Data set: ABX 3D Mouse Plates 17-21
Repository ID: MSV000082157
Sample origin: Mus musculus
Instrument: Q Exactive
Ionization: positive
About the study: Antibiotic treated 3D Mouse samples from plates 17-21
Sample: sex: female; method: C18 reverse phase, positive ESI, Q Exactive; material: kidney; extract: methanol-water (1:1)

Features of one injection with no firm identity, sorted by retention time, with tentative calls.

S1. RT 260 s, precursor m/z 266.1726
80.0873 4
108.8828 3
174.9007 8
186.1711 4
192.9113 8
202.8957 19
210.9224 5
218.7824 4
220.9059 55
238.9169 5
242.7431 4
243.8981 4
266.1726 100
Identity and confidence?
Likely inorganic or metal-containing ion.

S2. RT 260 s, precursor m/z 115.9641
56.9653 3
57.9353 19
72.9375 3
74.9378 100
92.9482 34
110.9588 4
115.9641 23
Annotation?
Likely inorganic or metal-containing ion.

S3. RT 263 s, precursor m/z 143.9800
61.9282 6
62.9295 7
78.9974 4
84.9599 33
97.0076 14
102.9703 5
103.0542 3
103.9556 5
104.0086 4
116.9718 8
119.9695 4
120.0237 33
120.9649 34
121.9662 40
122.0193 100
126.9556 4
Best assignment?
Likely inorganic or metal-containing ion.

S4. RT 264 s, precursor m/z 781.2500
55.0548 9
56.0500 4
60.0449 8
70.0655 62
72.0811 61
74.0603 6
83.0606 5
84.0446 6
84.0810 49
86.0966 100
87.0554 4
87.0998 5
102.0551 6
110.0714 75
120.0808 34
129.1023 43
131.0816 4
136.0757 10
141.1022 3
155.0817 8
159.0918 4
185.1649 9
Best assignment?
Low-mass fragments fit 155.0817 C7H11N2O2+, 136.0757 C8H10NO+, 129.1023 C6H13N2O+, 120.0808 C8H10N+, 110.0714 C5H8N3+, 102.0551 C4H8NO2+, 86.0966 C5H12N+, 84.0810 C5H10N+, 84.0446 C4H6NO+, 83.0606 C4H7N2+, 74.0603 C3H8NO+, 72.0811 C4H10N+, 70.0655 C4H8N+, 60.0449 C2H6NO+, 55.0548 C4H7+. Possible markers: 120.0808 (phenylalanine immonium), 110.0714 (histidine immonium), 86.0966 (leucine or isoleucine immonium).

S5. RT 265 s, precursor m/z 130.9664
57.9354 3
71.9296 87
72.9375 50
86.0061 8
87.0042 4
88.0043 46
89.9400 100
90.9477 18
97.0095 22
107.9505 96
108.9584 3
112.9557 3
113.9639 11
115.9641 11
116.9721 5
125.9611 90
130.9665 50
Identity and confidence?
Likely inorganic or metal-containing ion.

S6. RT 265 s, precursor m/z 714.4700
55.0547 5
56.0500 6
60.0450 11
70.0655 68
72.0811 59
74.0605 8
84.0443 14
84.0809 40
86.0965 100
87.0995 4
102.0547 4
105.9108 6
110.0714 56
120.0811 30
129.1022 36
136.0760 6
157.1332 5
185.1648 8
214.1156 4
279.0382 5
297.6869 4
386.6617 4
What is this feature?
Low-mass fragments fit 136.0760 C8H10NO+, 129.1022 C6H13N2O+, 120.0811 C8H10N+, 110.0714 C5H8N3+, 86.0965 C5H12N+, 84.0809 C5H10N+, 84.0443 C4H6NO+, 74.0605 C3H8NO+, 72.0811 C4H10N+, 70.0655 C4H8N+, 60.0450 C2H6NO+, 56.0500 C3H6N+. Possible markers: 120.0811 (phenylalanine immonium), 110.0714 (histidine immonium), 86.0965 (leucine or isoleucine immonium). Formula candidates: C40H64N3O8+ (90% of fragment height).

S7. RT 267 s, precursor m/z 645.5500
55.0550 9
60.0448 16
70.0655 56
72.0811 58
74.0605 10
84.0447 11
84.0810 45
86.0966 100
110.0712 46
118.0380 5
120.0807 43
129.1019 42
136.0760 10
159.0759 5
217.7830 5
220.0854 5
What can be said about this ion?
Low-mass fragments fit 136.0760 C8H10NO+, 120.0807 C8H10N+, 110.0712 C5H8N3+, 86.0966 C5H12N+, 84.0810 C5H10N+, 84.0447 C4H6NO+, 74.0605 C3H8NO+, 72.0811 C4H10N+, 70.0655 C4H8N+, 60.0448 C2H6NO+. Possible markers: 120.0807 (phenylalanine immonium), 110.0712 (histidine immonium), 86.0966 (leucine or isoleucine immonium).

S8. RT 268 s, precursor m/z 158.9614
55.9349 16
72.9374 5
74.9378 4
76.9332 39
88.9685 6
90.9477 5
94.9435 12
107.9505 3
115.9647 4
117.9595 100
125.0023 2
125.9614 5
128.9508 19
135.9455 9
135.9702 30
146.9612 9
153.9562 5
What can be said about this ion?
Likely inorganic or metal-containing ion.

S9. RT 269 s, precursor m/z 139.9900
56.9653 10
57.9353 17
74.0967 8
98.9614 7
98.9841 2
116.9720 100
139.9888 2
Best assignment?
Likely inorganic or metal-containing ion.

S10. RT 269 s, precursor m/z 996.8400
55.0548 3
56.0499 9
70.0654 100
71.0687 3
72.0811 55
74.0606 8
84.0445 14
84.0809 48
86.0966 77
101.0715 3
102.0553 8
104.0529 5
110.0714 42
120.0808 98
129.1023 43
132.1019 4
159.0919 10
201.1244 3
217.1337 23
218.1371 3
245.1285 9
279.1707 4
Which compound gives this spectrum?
Low-mass fragments fit 159.0919 C10H11N2+, 129.1023 C6H13N2O+, 120.0808 C8H10N+, 110.0714 C5H8N3+, 102.0553 C4H8NO2+, 86.0966 C5H12N+, 84.0809 C5H10N+, 84.0445 C4H6NO+, 74.0606 C3H8NO+, 72.0811 C4H10N+, 70.0654 C4H8N+, 56.0499 C3H6N+. Possible markers: 120.0808 (phenylalanine immonium), 110.0714 (histidine immonium), 86.0966 (leucine or isoleucine immonium).

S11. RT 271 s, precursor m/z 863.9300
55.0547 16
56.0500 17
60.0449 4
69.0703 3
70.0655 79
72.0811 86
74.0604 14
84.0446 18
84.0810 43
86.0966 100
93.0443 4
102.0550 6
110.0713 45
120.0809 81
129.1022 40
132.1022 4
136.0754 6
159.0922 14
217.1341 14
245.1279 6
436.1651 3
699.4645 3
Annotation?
Low-mass fragments fit 159.0922 C10H11N2+, 129.1022 C6H13N2O+, 120.0809 C8H10N+, 110.0713 C5H8N3+, 102.0550 C4H8NO2+, 86.0966 C5H12N+, 84.0810 C5H10N+, 84.0446 C4H6NO+, 74.0604 C3H8NO+, 72.0811 C4H10N+, 70.0655 C4H8N+, 56.0500 C3H6N+, 55.0547 C4H7+. Possible markers: 120.0809 (phenylalanine immonium), 110.0713 (histidine immonium), 86.0966 (leucine or isoleucine immonium).

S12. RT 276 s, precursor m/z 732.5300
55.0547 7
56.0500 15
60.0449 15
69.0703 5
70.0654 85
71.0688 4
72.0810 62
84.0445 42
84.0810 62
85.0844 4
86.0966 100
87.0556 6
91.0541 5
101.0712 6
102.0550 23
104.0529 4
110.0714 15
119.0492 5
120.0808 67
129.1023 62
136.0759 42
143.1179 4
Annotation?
Low-mass fragments fit 136.0759 C8H10NO+, 129.1023 C6H13N2O+, 120.0808 C8H10N+, 110.0714 C5H8N3+, 102.0550 C4H8NO2+, 101.0712 C4H9N2O+, 91.0541 C7H7+, 87.0556 C3H7N2O+, 86.0966 C5H12N+, 84.0810 C5H10N+, 84.0445 C4H6NO+, 72.0810 C4H10N+, 70.0654 C4H8N+, 60.0449 C2H6NO+, 56.0500 C3H6N+, 55.0547 C4H7+. Possible markers: 136.0759 (tyrosine immonium), 120.0808 (phenylalanine immonium), 110.0714 (histidine immonium).

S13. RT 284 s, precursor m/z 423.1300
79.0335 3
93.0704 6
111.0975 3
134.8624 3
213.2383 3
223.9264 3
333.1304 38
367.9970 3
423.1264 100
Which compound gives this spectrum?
Low-mass fragments fit 93.0704 C7H9+. Formula candidates: C24H24ClN2OS+ (46% of fragment height).

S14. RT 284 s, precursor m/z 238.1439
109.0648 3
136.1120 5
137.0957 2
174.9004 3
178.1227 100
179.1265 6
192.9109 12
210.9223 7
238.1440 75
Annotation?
Likely formula C13H19NO3 ([M+H]+, ion C13H20NO3+).
Assigned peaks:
- 136.1120 = C9H14N+
- 178.1227 = C11H16NO+ loss of C2H4O2
- 238.1440 = C13H20NO3+ (precursor)

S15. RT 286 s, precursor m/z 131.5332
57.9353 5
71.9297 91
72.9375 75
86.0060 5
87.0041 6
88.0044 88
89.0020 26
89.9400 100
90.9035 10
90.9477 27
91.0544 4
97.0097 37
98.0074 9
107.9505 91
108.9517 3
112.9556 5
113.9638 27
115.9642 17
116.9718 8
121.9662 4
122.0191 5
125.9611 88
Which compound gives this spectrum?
Likely inorganic or metal-containing ion.
